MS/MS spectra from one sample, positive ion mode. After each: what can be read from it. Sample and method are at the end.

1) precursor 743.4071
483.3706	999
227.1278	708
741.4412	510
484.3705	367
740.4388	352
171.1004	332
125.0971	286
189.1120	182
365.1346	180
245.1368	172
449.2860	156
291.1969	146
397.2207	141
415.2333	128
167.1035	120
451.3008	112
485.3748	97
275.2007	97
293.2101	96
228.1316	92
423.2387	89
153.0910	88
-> No confident formula. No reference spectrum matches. It comes off at 445 s.

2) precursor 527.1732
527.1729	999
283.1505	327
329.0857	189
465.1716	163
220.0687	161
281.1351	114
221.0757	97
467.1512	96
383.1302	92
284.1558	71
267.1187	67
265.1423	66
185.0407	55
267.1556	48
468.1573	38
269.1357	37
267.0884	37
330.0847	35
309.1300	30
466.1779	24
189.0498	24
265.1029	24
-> Mass differences fit C2H4O2 to 467.1512. C22H32NaO13+; most likely C22H32O13 as [M+Na]+. No structure assigned. It comes off at 203 s.
Candidates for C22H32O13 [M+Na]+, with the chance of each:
- COc1cc(CC(O)CO)ccc1OC1OC(COC(=O)CC(C)(O)CC(=O)O)C(O)C(O)C1O (in silico) 0.10
- something else 0.90

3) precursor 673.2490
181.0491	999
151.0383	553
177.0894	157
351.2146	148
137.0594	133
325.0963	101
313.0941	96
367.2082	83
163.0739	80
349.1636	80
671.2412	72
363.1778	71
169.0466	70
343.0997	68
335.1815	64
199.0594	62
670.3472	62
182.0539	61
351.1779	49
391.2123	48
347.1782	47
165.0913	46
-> C34H41O14+; most likely C34H40O14 as [M+H]+. No structure assigned. This scan alone may not settle the call. It comes off at 274 s.

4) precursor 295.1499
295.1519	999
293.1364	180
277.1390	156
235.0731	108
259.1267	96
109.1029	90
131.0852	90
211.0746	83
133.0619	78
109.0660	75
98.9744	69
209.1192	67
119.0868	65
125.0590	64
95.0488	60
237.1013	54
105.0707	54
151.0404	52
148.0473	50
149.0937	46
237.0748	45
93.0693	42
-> Mass differences fit H2O to 277.1390. Fragments with one fitting formula: 131.0852 C10H11+, 95.0488 C6H7O+, 93.0693 C7H9+. No confident formula. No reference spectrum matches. It comes off at 220 s.

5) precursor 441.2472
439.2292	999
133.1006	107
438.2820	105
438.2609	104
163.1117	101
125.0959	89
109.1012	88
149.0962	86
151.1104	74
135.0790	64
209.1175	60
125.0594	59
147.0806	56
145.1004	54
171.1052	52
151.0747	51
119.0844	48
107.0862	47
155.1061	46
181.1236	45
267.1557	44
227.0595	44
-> Fragments with one fitting formula: 163.1117 C11H15O+, 149.0962 C10H13O+, 133.1006 C10H13+, 125.0959 C8H13O+, 109.1012 C8H13+. No confident formula. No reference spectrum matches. It comes off at 347 s.

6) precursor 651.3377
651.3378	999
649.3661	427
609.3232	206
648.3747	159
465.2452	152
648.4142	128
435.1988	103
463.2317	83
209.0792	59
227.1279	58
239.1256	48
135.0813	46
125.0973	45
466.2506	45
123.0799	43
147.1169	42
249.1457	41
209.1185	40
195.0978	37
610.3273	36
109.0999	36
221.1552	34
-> Fragments with one fitting formula: 147.1169 C11H15+. No confident formula. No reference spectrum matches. It comes off at 430 s.

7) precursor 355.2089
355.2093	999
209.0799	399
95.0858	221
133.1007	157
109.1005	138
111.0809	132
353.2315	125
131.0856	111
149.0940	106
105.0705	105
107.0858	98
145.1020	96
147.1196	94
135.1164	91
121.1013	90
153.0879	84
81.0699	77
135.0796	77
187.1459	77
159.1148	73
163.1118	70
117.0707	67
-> Fragments with one fitting formula: 133.1007 C10H13+, 131.0856 C10H11+, 111.0809 C7H11O+, 109.1005 C8H13+, 95.0858 C7H11+. No confident formula. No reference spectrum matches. It comes off at 374 s.

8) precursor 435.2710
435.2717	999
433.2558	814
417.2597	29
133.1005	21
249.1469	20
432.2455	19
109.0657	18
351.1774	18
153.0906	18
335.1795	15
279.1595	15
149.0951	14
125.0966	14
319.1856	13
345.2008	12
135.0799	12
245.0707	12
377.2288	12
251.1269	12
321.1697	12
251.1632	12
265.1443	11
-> Candidate ion formulas, none certain: C23H40NaO6+ (score 0.12, explains 79%). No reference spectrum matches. It comes off at 365 s.

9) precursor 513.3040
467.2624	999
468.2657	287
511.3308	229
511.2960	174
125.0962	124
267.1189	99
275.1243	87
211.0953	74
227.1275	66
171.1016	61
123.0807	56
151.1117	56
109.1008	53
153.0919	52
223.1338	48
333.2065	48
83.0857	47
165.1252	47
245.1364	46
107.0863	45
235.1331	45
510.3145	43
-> Mass differences fit C2H6O to 467.2624. Fragments with one fitting formula: 171.1016 C9H15O3+, 151.1117 C10H15O+, 125.0962 C8H13O+, 123.0807 C8H11O+, 109.1008 C8H13+. No confident formula. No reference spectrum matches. It comes off at 403 s.

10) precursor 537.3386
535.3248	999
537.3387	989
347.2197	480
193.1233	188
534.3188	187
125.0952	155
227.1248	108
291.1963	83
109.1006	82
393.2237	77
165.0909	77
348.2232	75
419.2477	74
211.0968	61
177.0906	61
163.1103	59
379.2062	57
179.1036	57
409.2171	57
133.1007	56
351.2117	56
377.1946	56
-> Ion formula probably C28H50NaO8+. It comes off at 437 s.

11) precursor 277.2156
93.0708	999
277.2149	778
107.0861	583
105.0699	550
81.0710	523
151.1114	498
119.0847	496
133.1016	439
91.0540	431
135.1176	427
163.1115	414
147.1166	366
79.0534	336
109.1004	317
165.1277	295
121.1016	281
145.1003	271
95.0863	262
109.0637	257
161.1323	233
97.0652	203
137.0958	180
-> The ion is C18H29O2+. It comes off at 315 s.

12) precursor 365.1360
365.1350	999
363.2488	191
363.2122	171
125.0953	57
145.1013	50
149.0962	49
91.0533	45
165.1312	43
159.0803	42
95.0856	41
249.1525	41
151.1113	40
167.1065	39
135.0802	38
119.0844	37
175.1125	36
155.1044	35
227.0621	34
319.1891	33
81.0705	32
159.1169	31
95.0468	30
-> Ion formula probably C20H22NaO5+. It comes off at 429 s.

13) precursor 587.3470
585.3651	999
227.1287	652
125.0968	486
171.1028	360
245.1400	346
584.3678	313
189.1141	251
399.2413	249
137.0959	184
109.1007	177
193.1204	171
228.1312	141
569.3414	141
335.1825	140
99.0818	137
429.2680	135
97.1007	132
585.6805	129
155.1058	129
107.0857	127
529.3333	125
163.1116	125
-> Fragments with one fitting formula: 163.1116 C11H15O+, 137.0959 C9H13O+, 109.1007 C8H13+, 107.0857 C8H11+, 97.1007 C7H13+. No confident formula. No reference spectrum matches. It comes off at 458 s.

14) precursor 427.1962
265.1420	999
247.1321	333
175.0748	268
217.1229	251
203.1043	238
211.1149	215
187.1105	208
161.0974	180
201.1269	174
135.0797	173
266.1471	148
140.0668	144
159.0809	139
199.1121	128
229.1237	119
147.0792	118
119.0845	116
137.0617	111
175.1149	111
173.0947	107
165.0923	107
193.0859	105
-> Mass differences fit C6H10O5 to 265.1420, C6H12O6 to 247.1321. C21H31O9+; most likely C21H30O9 as [M+H]+. No structure assigned. It comes off at 157 s.

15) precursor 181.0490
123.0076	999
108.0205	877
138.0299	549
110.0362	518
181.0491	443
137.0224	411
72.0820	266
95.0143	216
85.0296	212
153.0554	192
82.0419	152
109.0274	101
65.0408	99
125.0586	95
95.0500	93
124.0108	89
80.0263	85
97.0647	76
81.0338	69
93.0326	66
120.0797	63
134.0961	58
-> Ion formula probably C9H9O4+. Possibly formed in the source. It comes off at 257 s.

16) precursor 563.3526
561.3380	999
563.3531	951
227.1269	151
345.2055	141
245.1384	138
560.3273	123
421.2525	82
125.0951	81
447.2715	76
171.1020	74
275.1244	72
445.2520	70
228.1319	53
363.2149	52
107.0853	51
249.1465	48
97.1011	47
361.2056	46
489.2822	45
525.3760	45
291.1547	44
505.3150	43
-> Fragments with one fitting formula: 171.1020 C9H15O3+, 107.0853 C8H11+. No confident formula. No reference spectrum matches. It comes off at 429 s.

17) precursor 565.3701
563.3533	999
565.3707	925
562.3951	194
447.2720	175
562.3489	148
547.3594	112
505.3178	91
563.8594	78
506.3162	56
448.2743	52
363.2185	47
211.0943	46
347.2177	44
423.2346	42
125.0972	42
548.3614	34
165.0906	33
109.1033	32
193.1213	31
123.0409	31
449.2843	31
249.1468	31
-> Mass differences fit H2O to 547.3594. Candidate ion formulas, none certain: C30H54NaO8+ (score 0.52, explains 57%). The first would be C30H54O8 as [M+Na]+. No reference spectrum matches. It comes off at 465 s.

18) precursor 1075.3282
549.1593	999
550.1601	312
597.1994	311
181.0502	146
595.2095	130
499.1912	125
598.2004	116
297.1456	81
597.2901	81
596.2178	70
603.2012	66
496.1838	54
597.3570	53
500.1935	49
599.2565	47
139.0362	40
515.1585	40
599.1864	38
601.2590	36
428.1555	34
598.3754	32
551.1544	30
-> The ion is C48H60NaO26+. Another ion of the same compound would help confirm this. Some main peaks are unassigned, so the spectrum may be mixed. It comes off at 259 s.

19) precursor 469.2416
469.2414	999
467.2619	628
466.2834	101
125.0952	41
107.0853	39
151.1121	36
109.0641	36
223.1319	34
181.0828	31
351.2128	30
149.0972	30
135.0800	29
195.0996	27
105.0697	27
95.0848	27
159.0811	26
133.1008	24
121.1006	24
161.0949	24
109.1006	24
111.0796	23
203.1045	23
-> Fragments with one fitting formula: 151.1121 C10H15O+, 107.0853 C8H11+. No confident formula. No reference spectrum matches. It comes off at 369 s.

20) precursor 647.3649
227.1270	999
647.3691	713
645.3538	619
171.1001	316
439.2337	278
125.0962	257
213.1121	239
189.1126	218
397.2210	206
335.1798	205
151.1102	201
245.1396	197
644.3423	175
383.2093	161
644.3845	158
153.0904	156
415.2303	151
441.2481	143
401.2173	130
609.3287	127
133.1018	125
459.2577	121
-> Fragments with one fitting formula: 125.0962 C8H13O+. No confident formula. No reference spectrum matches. It comes off at 373 s.

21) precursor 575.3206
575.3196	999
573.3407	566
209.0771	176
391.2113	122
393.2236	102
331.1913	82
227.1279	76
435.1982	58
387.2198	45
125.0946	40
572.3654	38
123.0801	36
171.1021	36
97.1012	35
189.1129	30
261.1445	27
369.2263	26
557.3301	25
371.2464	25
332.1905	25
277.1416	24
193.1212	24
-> Fragments with one fitting formula: 171.1021 C9H15O3+, 123.0801 C8H11O+, 97.1012 C7H13+. No confident formula. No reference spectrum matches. It comes off at 449 s.

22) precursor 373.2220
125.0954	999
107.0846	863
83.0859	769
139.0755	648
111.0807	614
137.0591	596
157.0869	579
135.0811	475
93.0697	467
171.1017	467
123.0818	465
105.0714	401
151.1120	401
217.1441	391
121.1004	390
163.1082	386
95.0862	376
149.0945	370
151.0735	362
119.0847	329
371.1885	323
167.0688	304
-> Fragments with one fitting formula: 139.0755 C8H11O2+, 111.0807 C7H11O+, 107.0846 C8H11+, 93.0697 C7H9+, 83.0859 C6H11+. No confident formula. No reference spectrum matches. It comes off at 300 s.

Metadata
Organism or sample type: Homo sapiens
Acquired on: maXis
Preparation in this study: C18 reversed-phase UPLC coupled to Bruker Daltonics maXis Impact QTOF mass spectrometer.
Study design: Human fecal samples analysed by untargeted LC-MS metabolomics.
Run details: method: C18 reversed-phase UPLC, Bruker maXis Impact QTOF; material: feces
Data set: ONR - Human- QTOF
Keywords: human, fecal
